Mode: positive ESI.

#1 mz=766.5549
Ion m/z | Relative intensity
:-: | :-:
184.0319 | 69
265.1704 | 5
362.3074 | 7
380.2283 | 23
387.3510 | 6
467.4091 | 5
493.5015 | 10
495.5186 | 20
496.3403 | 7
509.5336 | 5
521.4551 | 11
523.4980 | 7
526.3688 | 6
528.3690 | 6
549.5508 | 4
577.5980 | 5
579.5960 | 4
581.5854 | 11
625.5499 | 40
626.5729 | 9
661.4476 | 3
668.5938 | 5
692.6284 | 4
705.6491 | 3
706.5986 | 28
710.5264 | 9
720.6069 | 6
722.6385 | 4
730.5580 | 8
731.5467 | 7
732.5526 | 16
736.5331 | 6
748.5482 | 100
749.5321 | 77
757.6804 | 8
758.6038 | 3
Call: Tentative composition C40H81NO10P+. This scan alone may not settle the call. Observed at 26.3 min.

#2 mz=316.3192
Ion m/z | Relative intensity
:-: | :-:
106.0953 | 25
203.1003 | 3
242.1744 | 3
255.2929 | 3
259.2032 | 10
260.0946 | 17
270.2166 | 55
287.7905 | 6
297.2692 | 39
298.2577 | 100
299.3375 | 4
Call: Tentative composition C19H42NO2+. This scan alone may not settle the call. Observed at 26.3 min.

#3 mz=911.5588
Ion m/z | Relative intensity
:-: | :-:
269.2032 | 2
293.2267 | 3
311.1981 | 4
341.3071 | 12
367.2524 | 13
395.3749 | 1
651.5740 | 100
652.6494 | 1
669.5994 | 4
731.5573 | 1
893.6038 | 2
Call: Tentative composition C49H84O13P+. This scan alone may not settle the call. Observed at 25.9 min.

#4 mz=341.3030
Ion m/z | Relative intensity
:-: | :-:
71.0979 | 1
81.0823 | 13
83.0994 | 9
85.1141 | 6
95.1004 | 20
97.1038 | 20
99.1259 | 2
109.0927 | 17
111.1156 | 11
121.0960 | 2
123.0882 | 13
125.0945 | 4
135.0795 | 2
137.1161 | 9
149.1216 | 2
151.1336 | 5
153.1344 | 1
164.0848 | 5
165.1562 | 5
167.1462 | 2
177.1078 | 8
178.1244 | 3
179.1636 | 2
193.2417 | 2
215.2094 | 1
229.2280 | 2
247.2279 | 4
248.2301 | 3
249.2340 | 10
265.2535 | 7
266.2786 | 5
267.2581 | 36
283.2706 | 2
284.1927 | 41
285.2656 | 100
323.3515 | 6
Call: Tentative composition C21H41O3+. This scan alone may not settle the call. Much of the strong signal is not assigned to this ion. Observed at 26.4 min.

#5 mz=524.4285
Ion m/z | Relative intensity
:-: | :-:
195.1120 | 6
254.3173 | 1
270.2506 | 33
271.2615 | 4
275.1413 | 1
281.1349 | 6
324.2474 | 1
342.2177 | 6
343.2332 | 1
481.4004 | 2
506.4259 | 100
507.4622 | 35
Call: Ion formula C31H58NO5+; adduct and structure open. This scan alone may not settle the call. Much of the strong signal is not assigned to this ion. Observed at 26.0 min.

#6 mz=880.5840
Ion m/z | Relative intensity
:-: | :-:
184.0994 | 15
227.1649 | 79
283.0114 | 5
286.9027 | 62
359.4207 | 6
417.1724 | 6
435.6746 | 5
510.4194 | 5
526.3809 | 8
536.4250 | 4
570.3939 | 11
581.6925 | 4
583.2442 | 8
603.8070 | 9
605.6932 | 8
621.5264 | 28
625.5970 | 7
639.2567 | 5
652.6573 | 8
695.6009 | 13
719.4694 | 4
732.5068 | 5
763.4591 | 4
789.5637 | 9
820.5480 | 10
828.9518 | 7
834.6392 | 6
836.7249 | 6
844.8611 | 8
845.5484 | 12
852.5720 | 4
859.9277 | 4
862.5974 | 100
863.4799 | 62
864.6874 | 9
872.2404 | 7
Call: Tentative composition C45H87NO13P+. This scan alone may not settle the call. Observed at 25.9 min.

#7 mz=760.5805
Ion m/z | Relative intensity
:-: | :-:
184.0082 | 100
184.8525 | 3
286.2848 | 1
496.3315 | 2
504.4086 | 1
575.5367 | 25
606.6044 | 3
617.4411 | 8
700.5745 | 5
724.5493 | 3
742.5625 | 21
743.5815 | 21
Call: Tentative composition C42H83NO8P+. Observed at 26.2 min.

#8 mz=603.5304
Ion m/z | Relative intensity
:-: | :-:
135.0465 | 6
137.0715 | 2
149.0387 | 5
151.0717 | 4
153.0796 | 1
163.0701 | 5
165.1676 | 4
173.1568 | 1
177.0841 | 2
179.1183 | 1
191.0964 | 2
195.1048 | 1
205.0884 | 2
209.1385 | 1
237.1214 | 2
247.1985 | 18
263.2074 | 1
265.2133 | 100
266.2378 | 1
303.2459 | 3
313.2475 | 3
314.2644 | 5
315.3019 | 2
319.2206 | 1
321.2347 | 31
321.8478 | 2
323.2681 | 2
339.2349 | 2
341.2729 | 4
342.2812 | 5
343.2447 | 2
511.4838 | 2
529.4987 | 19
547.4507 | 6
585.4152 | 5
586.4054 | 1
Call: Ion formula C39H71O4+; adduct and structure open. This scan alone may not settle the call. Much of the strong signal is not assigned to this ion. Observed at 25.9 min.

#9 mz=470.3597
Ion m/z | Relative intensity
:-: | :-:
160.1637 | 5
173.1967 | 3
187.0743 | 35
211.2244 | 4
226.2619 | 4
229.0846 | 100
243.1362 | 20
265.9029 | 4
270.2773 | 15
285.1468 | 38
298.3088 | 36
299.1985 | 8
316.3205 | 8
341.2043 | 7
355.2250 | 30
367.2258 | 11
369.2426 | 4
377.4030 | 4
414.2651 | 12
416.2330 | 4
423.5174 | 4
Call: Ion formula C30H48NO3+; adduct and structure open. This scan alone may not settle the call. Observed at 25.9 min.
Peak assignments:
- 187.0743 C12H11O2+
- 229.0846 C14H13O3+
- 243.1362 C16H19O2+
- 270.2773 C17H36NO+
- 285.1468 C18H21O3+
- 298.3088 C19H40NO+
- 299.1985 C20H27O2+
- 316.3205 C19H42NO2+
- 355.2250 C23H31O3+

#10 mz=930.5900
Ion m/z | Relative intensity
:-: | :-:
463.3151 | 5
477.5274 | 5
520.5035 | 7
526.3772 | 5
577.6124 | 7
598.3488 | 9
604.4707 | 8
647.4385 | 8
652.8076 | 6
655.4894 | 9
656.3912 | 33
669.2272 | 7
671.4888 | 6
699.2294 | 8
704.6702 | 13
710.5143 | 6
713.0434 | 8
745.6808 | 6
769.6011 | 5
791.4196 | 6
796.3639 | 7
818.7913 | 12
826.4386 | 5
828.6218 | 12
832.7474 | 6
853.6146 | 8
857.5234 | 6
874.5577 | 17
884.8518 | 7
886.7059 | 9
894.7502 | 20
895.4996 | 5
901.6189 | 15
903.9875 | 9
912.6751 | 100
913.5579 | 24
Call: Tentative composition C49H87NO13P+. The selected precursor is its M+2 isotope peak. Observed at 26.1 min.

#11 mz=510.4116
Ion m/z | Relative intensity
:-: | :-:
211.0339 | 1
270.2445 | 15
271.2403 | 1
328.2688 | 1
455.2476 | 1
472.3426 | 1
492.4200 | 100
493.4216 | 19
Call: Tentative composition C30H56NO5+. This scan alone may not settle the call. Much of the strong signal is not assigned to this ion. Observed at 26.1 min.

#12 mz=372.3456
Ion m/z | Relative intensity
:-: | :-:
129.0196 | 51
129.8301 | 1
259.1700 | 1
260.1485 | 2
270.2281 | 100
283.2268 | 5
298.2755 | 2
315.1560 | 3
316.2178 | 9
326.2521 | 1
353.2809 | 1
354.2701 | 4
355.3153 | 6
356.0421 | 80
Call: Tentative composition C22H46NO3+. This scan alone may not settle the call. Much of the strong signal is not assigned to this ion. Observed at 26.0 min.

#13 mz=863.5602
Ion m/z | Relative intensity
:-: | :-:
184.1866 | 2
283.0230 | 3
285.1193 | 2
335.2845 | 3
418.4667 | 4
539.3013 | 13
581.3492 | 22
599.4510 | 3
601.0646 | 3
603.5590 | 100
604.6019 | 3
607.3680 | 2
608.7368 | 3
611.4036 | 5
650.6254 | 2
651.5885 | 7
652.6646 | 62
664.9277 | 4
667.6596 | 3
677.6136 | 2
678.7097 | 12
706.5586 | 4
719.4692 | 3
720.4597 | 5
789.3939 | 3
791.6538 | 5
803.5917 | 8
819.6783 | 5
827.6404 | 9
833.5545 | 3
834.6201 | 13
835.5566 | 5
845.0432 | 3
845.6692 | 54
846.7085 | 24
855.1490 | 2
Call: Tentative composition C45H84O13P+. This scan alone may not settle the call. Much of the strong signal is not assigned to this ion. Observed at 26.0 min.

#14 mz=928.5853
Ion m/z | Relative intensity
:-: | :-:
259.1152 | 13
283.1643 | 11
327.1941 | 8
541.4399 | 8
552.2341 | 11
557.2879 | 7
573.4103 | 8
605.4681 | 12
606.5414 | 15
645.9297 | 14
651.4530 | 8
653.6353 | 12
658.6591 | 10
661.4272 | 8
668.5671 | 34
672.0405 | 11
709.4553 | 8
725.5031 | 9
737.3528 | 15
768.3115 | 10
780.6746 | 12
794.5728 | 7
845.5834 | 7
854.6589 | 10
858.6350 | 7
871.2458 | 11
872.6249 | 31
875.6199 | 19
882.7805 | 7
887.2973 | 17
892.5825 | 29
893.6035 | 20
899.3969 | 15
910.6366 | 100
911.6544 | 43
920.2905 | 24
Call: Tentative composition C49H87NO13P+. Much of the strong signal is not assigned to this ion. Observed at 25.9 min.

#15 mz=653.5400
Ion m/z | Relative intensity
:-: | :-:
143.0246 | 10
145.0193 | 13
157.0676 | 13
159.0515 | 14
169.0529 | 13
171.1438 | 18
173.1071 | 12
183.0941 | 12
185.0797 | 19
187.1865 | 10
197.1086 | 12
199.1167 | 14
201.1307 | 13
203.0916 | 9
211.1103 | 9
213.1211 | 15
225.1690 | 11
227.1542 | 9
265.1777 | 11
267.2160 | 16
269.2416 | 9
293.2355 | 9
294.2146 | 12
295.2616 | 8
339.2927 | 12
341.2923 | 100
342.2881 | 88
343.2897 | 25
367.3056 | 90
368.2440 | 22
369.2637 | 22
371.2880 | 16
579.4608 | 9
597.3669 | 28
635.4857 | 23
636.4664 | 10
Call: Small ions: 173.1071 C11H13N2+. Observed at 26.2 min.

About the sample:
Species: Homo sapiens
MS platform: LTQ Orbitrap Velos
Preparation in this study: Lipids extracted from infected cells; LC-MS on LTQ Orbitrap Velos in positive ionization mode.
Time: 24 h post-infection
Dose: MOI 5
Strain: 2B4
Material: cells
Method: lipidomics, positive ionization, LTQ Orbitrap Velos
Treatment: icSARS-CoV infection
Data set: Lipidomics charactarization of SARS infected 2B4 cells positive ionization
